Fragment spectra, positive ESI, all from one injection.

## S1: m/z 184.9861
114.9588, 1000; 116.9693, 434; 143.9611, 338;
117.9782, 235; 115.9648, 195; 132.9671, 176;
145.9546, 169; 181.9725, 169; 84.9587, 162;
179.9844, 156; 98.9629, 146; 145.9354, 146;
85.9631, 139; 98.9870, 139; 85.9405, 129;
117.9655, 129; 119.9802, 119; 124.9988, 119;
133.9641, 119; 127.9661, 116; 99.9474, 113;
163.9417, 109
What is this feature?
Reads as inorganic or metal-containing ion. A better scan would help confirm this. Retention 517 s.

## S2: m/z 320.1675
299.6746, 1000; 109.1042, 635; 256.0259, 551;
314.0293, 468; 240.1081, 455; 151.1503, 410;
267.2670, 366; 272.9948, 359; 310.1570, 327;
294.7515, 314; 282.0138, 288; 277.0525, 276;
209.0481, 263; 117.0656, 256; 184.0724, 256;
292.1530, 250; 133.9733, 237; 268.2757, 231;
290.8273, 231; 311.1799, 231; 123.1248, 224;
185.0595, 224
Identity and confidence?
Formula: undetermined. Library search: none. Retention 520 s.

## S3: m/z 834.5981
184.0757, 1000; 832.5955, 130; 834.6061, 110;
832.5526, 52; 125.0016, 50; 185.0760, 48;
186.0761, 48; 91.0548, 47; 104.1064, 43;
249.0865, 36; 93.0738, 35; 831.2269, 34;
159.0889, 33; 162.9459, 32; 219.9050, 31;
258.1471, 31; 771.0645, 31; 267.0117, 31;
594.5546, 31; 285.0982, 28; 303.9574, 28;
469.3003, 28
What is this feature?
Likely the lipid PC 40:6 (C48H84NO8P, [M+H]+). Retention 539 s.
Peaks:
- 91.0548 C7H7+
- 104.1064 C5H14NO+
- 184.0757 C12H10NO+
- 186.0761 C8H12NO4+
- 834.6061 precursor

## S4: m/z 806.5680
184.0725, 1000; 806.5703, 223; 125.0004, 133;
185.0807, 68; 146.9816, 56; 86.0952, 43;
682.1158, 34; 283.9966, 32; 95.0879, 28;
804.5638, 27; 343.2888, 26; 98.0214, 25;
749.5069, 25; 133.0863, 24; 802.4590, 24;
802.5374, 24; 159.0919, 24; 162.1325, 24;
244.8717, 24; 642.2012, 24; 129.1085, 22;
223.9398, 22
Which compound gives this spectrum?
Likely the lipid PC 38:6 (C46H80NO8P, [M+H]+). A better scan would help confirm this. Retention 539 s.
Peaks:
- 125.0004 C2H6O4P+
- 184.0725 C5H15NO4P+
- 185.0807 C9H13O4+

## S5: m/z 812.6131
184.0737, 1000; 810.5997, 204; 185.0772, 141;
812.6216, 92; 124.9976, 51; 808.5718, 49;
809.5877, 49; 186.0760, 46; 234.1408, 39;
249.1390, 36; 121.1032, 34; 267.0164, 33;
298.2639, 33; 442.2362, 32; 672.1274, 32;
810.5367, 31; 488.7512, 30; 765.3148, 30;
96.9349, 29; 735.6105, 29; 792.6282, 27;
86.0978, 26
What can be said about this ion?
C46H87NO8P+; most likely C46H86NO8P as [M+H]+. No structure assigned. Retention 541 s.
Peaks:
- 184.0737 C5H15NO4P+
- 812.6216 precursor

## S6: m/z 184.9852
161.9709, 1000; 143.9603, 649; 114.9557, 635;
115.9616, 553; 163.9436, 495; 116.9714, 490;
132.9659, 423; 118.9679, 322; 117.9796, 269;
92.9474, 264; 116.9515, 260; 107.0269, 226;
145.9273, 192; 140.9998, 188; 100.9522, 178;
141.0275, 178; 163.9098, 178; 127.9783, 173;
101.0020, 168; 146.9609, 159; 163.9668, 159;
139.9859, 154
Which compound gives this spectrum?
Reads as inorganic or metal-containing ion. A better scan would help confirm this. Retention 544 s.

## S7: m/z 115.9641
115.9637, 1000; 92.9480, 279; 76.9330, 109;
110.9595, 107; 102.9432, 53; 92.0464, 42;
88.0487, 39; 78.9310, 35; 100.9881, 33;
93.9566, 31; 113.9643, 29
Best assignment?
Reads as inorganic or metal-containing ion. Retention 546 s.

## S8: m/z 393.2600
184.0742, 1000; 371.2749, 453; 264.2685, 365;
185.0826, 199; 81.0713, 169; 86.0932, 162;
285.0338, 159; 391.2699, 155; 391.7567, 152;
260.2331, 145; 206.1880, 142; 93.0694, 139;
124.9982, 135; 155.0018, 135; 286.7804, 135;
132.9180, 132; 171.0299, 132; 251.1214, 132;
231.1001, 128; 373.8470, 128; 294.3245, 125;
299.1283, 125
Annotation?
Formula: undetermined. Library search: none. Retention 557 s.

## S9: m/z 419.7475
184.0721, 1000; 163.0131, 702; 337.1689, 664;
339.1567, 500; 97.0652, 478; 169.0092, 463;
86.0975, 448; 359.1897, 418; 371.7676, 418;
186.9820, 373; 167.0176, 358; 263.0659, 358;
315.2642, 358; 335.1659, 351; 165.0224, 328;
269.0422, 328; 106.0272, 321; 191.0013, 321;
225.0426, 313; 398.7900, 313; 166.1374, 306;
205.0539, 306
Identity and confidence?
Formula: undetermined. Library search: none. Retention 557 s.

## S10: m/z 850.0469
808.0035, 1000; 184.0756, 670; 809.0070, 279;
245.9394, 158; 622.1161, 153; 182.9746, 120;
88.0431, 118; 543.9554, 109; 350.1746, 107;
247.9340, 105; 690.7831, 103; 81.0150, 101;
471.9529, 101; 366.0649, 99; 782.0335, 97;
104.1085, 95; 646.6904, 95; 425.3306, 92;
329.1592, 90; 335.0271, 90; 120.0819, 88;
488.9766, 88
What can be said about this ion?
Mass differences fit C3H6 to 808.0035. Formula: undetermined. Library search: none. Retention 560 s.

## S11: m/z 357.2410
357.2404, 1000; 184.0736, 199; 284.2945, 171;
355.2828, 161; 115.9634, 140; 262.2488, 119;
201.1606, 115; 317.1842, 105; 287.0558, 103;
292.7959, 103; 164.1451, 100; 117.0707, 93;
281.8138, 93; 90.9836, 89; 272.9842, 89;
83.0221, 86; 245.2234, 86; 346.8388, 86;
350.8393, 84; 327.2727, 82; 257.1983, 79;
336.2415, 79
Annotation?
Formula: undetermined. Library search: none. Retention 565 s.

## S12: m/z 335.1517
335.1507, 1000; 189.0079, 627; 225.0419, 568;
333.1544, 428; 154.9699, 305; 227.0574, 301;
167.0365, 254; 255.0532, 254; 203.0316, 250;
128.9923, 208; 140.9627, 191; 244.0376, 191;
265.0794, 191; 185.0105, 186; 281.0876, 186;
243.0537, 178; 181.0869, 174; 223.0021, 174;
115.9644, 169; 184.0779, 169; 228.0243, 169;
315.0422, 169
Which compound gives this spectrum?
Ion formula probably C16H20FN4O3+. Retention 568 s.

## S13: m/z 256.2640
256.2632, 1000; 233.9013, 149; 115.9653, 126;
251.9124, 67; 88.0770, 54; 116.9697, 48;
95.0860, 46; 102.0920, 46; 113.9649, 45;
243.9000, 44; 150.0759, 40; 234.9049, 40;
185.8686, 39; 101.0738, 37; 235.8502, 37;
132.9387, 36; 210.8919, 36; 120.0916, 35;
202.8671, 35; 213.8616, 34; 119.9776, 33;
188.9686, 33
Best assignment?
Ion formula probably C16H34NO+. Retention 577 s.

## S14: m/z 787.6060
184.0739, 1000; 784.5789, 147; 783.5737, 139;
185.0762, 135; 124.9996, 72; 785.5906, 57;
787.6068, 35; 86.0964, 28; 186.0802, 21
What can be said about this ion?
Composition C44H85NO8P+; not identified further. Likely class: Glycerophospholipids. The selected precursor is its M+1 isotope peak. Retention 588 s.

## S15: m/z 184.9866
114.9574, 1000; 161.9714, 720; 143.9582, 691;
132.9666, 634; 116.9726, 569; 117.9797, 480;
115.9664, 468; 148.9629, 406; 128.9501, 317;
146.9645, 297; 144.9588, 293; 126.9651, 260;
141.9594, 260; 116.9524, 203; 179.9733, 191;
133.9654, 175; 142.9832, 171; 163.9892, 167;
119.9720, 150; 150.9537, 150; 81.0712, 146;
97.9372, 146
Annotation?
Reads as inorganic or metal-containing ion. A better scan would help confirm this. Retention 589 s.

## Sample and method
Organism: Homo sapiens
MS platform: maXis 4G
Preparation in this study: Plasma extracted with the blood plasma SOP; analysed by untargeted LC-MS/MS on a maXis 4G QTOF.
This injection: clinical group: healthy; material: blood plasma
Study: Nobel twin study blood plasma
Keywords: blood, serum, twins, NAFLD, Cirrhosis
Repository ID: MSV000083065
